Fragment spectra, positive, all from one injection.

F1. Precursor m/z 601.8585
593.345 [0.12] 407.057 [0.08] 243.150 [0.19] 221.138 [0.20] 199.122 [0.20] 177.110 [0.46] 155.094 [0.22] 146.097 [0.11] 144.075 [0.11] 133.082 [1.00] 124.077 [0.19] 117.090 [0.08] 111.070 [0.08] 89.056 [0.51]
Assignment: By mass alone: 144.075 C5H10N3O2+, 124.077 C7H10NO+. Retention time: 3.0 min.

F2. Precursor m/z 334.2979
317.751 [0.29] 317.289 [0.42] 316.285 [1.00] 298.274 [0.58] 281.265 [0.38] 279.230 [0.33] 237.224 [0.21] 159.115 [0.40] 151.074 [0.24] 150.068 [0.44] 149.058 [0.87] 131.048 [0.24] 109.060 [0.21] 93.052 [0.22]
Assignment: Tentative composition C18H40NO4+. This scan alone may not settle the call. Retention time: 3.8 min.

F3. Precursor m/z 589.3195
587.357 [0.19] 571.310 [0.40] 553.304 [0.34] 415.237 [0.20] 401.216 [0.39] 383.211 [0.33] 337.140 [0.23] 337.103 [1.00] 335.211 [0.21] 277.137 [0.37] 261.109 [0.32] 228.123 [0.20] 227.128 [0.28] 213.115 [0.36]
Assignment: Ion formula C29H49O12+; adduct and structure open. This scan alone may not settle the call. Retention time: 3.9 min.

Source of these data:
Source: Homo sapiens
Instrument: maXis
Clinical group: healthy
Material: skin
Data set: DrugMetabolism
